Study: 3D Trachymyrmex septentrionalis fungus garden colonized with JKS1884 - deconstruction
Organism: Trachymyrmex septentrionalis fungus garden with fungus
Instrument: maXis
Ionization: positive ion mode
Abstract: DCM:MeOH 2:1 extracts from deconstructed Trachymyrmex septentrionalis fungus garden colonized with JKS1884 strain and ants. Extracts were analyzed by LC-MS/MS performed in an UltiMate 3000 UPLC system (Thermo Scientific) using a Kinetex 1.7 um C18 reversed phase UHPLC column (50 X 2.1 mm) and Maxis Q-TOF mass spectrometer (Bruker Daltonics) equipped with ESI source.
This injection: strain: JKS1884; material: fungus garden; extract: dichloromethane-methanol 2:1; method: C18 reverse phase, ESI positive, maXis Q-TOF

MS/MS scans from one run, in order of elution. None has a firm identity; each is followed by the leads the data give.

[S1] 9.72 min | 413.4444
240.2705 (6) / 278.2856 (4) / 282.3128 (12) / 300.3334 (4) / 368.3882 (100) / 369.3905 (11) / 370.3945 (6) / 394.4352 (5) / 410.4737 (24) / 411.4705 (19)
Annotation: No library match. Formula candidates: C26H57N2O+ (score 0.08, explains 32%). Losses from the precursor: C2H7N to 368.3882.

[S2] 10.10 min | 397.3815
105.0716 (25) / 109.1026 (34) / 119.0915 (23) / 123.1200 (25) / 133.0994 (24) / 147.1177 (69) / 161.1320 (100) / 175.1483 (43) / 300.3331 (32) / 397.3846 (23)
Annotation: Composition C29H49+; not identified further.

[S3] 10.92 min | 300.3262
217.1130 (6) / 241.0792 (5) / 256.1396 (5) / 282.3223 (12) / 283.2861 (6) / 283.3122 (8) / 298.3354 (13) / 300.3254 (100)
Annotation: Best ion formula, uncertain: C19H42NO+. A better scan would help confirm this.

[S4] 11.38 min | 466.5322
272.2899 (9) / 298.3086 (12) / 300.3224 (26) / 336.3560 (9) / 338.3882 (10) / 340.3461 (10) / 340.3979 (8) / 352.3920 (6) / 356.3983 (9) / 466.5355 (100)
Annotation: Best ion formula, uncertain: C32H68N+. A better scan would help confirm this.

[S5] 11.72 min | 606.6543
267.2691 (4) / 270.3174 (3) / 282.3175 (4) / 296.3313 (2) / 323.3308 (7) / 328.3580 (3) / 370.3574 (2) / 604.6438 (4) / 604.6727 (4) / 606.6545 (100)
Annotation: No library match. Formula candidates: C41H84NO+ (score 0.40, explains 46%).

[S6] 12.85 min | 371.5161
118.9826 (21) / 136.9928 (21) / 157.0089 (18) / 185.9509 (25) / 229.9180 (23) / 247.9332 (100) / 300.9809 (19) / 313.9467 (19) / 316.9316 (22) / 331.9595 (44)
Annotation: Reads as inorganic or metal-containing ion. Estimated probability 0.65.
